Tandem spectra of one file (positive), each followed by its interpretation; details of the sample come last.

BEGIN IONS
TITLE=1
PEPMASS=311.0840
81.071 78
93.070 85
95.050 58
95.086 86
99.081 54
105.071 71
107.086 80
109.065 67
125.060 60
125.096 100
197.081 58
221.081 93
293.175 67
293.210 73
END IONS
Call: Reads as calcium adduct ion (CaC16H17NO3+). A better scan would help confirm this. It comes off at 1.9 min.

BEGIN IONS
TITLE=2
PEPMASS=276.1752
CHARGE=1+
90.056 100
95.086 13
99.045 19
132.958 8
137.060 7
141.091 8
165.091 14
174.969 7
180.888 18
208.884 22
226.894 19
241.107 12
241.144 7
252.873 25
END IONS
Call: Fragments with one fitting formula: 99.045 C5H7O2+, 95.086 C7H11+, 90.056 C3H8NO2+. It comes off at 1.9 min.

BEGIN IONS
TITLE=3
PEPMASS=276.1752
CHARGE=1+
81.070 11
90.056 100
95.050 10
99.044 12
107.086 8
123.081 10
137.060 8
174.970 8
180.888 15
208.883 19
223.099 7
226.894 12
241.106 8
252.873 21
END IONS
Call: Fragments with one fitting formula: 90.056 C3H8NO2+, 81.070 C6H9+. It comes off at 1.9 min.

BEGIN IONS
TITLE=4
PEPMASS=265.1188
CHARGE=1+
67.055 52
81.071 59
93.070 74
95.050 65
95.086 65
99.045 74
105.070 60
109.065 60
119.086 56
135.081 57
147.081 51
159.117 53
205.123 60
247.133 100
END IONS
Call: Composition C13H17N2O4+; not identified further. Class: Carboxylic acids and derivatives. A better scan would help confirm this. It comes off at 1.9 min.
Fragment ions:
- m/z 159.117 C12H15+
- m/z 147.081 C10H11O+
- m/z 119.086 C9H11+
- m/z 109.065 C7H9O+
- m/z 105.070 C8H9+
- m/z 99.045 C5H7O2+
- m/z 95.086 C7H11+
- m/z 95.050 C6H7O+
- m/z 93.070 C7H9+
- m/z 81.071 C6H9+
- m/z 67.055 C5H7+

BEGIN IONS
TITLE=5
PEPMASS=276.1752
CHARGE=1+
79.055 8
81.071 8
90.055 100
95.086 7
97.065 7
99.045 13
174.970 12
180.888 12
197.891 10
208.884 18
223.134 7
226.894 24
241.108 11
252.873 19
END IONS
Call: Fragments with one fitting formula: 97.065 C6H9O+, 95.086 C7H11+, 90.055 C3H8NO2+, 81.071 C6H9+, 79.055 C6H7+. It comes off at 1.9 min.

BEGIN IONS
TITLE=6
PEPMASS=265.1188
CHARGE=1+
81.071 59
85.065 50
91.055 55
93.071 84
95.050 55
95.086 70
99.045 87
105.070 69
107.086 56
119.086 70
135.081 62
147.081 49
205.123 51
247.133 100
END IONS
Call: Composition C13H17N2O4+; not identified further. Class: Carboxylic acids and derivatives. A better scan would help confirm this. It comes off at 1.9 min.
Fragment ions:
- m/z 147.081 C10H11O+
- m/z 119.086 C9H11+
- m/z 107.086 C8H11+
- m/z 105.070 C8H9+
- m/z 99.045 C5H7O2+
- m/z 95.086 C7H11+
- m/z 95.050 C6H7O+
- m/z 93.071 C7H9+
- m/z 91.055 C7H7+
- m/z 85.065 C5H9O+
- m/z 81.071 C6H9+

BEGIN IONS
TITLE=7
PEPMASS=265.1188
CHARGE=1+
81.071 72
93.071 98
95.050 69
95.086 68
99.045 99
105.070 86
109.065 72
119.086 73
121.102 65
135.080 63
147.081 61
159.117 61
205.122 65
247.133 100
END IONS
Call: Composition C13H17N2O4+; not identified further. Class: Carboxylic acids and derivatives. A better scan would help confirm this. It comes off at 1.9 min.
Fragment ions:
- m/z 159.117 C12H15+
- m/z 147.081 C10H11O+
- m/z 121.102 C9H13+
- m/z 119.086 C9H11+
- m/z 109.065 C7H9O+
- m/z 105.070 C8H9+
- m/z 99.045 C5H7O2+
- m/z 95.086 C7H11+
- m/z 95.050 C6H7O+
- m/z 93.071 C7H9+
- m/z 81.071 C6H9+

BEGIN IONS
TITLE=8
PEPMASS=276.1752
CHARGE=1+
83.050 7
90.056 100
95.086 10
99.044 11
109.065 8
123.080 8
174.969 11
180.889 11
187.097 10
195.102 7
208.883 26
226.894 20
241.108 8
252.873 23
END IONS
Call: Fragments with one fitting formula: 95.086 C7H11+, 90.056 C3H8NO2+. It comes off at 1.9 min.

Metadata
Source given for the study: chemicals
Acquired on: Q Exactive Plus
Study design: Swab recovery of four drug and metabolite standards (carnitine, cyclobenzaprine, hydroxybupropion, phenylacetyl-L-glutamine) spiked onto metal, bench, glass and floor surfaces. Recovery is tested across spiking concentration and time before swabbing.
Setting: Bench surface
Time: 45 min
Material: carnitine
Dose: 0.1 uM
Study: Swabbing Project Massive Documents data
